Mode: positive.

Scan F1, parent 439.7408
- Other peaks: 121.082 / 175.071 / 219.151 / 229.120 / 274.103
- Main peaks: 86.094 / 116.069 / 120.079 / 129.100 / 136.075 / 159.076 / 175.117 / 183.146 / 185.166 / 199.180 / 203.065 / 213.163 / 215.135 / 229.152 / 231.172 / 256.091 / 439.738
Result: Low-mass fragments fit 116.069 C5H10NO2+. No formula scored well. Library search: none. Eluted at 197 s.

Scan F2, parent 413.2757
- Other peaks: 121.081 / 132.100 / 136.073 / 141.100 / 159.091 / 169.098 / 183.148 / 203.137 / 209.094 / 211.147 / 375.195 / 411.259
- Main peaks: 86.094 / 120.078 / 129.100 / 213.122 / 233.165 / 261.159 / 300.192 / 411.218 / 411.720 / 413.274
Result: Ion formula probably C20H37N4O5+. This scan alone may not settle the call. Eluted at 174 s.

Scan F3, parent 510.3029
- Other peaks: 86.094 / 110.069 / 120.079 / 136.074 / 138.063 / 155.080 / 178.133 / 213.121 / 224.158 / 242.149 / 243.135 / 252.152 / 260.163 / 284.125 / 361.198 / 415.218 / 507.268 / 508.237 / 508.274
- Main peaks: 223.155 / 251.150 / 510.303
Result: Likely formula C23H39N7O6 ([M+H]+, ion C23H40N7O6+). (p = 0.85). Eluted at 144 s.
Assigned peaks: 510.303 precursor; 415.218 C21H29N5O4+•; 284.125 C14H20O6+•; 260.163 C16H22NO2+; 242.149 C11H20N3O3+; 223.155 C11H19N4O+; 178.133 C10H16N3+; 155.080 C7H11N2O2+; 136.074 C8H10NO+

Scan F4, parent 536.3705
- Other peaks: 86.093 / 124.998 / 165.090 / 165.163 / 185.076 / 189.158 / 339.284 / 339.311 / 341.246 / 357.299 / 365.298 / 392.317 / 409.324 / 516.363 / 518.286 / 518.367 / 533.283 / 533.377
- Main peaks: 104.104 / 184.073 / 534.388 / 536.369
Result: Tentatively the lipid LPC 19:1 (C27H54NO7P, [M+H]+). This scan alone may not settle the call. (p = 0.69). Eluted at 498 s.
Assigned peaks: 536.369 precursor; 357.299 C21H41O4+; 184.073 C5H15NO4P+; 165.090 C10H13O2+

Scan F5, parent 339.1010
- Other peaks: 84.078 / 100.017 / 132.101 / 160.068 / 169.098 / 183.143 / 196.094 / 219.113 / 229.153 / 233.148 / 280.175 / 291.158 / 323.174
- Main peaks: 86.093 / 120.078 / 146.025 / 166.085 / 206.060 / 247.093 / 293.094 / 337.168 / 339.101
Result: Likely formula C15H18N2O5S ([M+H]+, ion C15H19N2O5S+). This scan alone may not settle the call. (p = 0.73). Eluted at 192 s.
Assigned peaks: 339.101 precursor; 293.094 C14H17N2O3S+ (loss of CH2O2); 166.085 C9H12NO2+; 132.101 C6H14NO2+

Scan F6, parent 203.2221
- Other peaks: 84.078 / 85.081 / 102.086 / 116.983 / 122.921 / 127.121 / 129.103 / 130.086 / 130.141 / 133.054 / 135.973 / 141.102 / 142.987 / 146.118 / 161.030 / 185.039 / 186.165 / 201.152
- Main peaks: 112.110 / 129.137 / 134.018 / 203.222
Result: Ion formula probably C10H27N4+. This scan alone may not settle the call. Eluted at 16 s.

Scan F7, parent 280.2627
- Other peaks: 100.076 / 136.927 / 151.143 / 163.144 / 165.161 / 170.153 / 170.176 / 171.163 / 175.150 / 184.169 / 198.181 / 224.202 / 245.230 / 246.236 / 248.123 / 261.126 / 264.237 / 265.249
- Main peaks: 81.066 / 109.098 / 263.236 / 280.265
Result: Losses from the precursor: NH3 to 263.236. Low-mass fragments fit 100.076 C5H10NO+. No formula scored well. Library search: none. Eluted at 540 s.

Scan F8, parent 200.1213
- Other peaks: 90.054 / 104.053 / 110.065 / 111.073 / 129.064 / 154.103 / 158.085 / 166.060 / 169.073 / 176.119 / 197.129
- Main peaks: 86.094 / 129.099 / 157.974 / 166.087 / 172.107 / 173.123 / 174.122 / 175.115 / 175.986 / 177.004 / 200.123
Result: No formula scored well. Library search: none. Eluted at 50 s.

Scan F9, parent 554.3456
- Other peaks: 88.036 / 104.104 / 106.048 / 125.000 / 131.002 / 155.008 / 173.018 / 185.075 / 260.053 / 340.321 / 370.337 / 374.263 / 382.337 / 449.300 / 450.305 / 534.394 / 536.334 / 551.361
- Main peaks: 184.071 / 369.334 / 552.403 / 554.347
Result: Ion formula probably C26H53NO9P+. This scan alone may not settle the call. Eluted at 564 s.

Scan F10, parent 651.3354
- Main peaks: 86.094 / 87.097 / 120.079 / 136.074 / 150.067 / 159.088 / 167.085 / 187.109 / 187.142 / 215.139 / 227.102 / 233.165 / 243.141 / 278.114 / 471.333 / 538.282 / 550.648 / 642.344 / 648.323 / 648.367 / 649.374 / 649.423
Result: No formula scored well. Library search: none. Eluted at 240 s.

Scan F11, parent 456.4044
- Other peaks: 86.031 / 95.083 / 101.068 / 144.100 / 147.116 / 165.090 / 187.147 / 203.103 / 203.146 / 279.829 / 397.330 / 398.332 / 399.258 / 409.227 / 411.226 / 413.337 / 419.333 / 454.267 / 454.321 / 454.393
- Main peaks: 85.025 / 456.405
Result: Composition C27H54NO4+; not identified further. This scan alone may not settle the call. Eluted at 589 s.

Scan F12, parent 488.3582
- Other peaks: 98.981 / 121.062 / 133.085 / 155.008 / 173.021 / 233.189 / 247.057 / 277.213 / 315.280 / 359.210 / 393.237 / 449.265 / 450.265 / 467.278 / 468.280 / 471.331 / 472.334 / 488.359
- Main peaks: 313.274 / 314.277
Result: Ion formula probably C26H50NO7+. The call may need more than this one scan. (p = 0.60). Eluted at 474 s.
Assigned peaks: 488.359 precursor; 471.331 C26H47O7+ (loss of NH3); 313.274 C19H37O3+
Ranked candidates for C26H46O7 [M+NH4]+: CC(C)(C)CC(C)(C)c1ccc(OCCOCCOCCOCCOCCOCCO)cc1 0.38; none of these 0.62

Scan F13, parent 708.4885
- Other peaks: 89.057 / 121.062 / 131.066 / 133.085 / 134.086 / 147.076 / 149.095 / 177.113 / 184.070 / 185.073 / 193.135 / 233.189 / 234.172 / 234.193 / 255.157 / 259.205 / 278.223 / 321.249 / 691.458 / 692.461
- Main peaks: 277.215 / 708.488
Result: Ion formula probably C36H70NO12+. (p = 0.90). Eluted at 473 s.
Assigned peaks: 708.488 precursor; 691.458 C36H67O12+ (loss of NH3); 278.223 C18H30O2+•; 277.215 C18H29O2+; 259.205 C18H27O+; 255.157 C14H23O4+; 233.189 C16H25O+; 177.113 C11H15NO+•; 149.095 C10H13O+; 133.085 C6H13O3+

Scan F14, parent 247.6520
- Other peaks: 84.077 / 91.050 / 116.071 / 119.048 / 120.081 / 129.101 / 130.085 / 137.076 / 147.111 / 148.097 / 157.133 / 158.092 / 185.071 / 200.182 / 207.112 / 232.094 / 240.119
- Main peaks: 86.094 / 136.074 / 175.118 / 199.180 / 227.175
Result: No formula scored well. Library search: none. Eluted at 118 s.

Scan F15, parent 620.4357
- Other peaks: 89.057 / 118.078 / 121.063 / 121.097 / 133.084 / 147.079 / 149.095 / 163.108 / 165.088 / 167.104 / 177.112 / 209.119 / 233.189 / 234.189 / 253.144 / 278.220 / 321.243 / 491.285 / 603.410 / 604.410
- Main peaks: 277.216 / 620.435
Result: Tentatively Igepal CA, CC(C)(C)CC(C)(C)c1ccc(OCCOCCOCCOCCOCCOCCOCCOCCOCCO)cc1 (C32H58O10, [M+NH4]+). Class: Benzene and substituted derivatives. (p = 0.57). Eluted at 473 s.
Assigned peaks: 620.435 precursor; 603.410 C32H59O10+ (loss of NH3); 491.285 C24H43O10+; 321.243 C23H31N+•; 277.216 C18H29O2+; 253.144 C14H21O4+; 233.189 C16H25O+; 209.119 C15H15N+•; 177.112 C8H17O4+; 149.095 C10H13O+; 147.079 C10H11O+
Ranked candidates for C32H58O10 [M+NH4]+: Igepal CA, CC(C)(C)CC(C)(C)c1ccc(OCCOCCOCCOCCOCCOCCOCCOCCOCCO)cc1 0.57; CCCCCCCCc1ccc(OCCOCCOCCOCCOCCOCCOCCOCCOCCO)cc1 0.13; none of these 0.30

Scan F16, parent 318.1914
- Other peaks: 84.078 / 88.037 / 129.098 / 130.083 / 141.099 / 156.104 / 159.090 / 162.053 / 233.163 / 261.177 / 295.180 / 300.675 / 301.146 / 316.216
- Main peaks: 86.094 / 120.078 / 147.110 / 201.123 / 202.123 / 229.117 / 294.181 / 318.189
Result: Ion formula probably C15H28NO6+. The call may need more than this one scan. Much of the strong signal is not assigned to this ion. Eluted at 179 s.

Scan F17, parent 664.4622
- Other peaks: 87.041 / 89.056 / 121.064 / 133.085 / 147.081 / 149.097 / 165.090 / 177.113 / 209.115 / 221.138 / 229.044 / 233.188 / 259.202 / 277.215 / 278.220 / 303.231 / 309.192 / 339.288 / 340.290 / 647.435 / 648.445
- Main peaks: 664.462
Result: Tentatively Oxtoxynol-10, CC(C)(C)CC(C)(C)c1ccc(OCCOCCOCCOCCOCCOCCOCCOCCOCCOCCO)cc1 (C34H62O11, [M+NH4]+). Class: Benzene and substituted derivatives. (p = 0.56). Eluted at 473 s.
Assigned peaks: 664.462 precursor; 647.435 C34H63O11+ (loss of NH3); 339.288 C21H39O3+; 303.231 C20H31O2+; 277.215 C18H29O2+; 233.188 C16H25O+; 221.138 C10H21O5+; 209.115 C12H17O3+; 165.090 C10H13O2+; 133.085 C6H13O3+; 121.064 C8H9O+
Ranked candidates for C34H62O11 [M+NH4]+: Oxtoxynol-10, CC(C)(C)CC(C)(C)c1ccc(OCCOCCOCCOCCOCCOCCOCCOCCOCCOCCO)cc1 0.56; CCCCCCCCc1ccc(OCCOCCOCCOCCOCCOCCOCCOCCOCCOCCO)cc1 0.10; CCCCCC(C)(C)c1ccc(OCCOCCOCCOCCOCCOCCOCCOCCOCCOCCO)cc1 0.04; none of these 0.30

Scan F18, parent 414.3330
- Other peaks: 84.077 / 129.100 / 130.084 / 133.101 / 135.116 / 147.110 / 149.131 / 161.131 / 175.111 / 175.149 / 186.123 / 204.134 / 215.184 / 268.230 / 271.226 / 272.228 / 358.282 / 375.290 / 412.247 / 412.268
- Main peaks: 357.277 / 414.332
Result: Ion formula probably C22H44N3O4+. This scan alone may not settle the call. Eluted at 370 s.

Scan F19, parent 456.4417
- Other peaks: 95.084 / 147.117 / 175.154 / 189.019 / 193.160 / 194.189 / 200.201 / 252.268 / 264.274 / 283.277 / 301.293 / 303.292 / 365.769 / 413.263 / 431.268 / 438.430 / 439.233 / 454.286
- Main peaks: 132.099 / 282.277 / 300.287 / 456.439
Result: Ion formula probably C28H58NO3+. Eluted at 628 s.

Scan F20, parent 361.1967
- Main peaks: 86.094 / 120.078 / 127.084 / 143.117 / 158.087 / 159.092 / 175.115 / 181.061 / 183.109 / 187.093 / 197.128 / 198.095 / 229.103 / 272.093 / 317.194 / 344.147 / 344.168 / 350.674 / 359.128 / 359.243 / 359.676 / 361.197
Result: Ion formula probably C17H25N6O3+. Eluted at 87 s.

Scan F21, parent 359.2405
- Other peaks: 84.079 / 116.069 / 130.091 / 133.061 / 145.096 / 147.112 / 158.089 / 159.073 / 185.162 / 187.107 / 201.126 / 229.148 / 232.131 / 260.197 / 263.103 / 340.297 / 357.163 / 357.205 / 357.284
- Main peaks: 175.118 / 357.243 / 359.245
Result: Low-mass fragments fit 147.112 C6H15N2O2+, 145.096 C6H13N2O2+. No formula scored well. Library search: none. Eluted at 53 s.

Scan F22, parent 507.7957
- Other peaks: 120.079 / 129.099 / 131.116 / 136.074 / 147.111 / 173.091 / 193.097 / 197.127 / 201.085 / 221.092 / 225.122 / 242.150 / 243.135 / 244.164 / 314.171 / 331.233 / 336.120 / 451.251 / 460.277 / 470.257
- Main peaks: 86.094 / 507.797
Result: Low-mass fragments fit 147.111 C6H15N2O2+. No formula scored well. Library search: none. Eluted at 165 s.

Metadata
Sample origin: Mus musculus
Acquired on: maXis
Preparation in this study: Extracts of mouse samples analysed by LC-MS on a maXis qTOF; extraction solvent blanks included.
Model: MUP-uPA
Genotype: Iga knockout
Data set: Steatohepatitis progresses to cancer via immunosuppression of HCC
Keywords: HCC, NAFLD, NASH
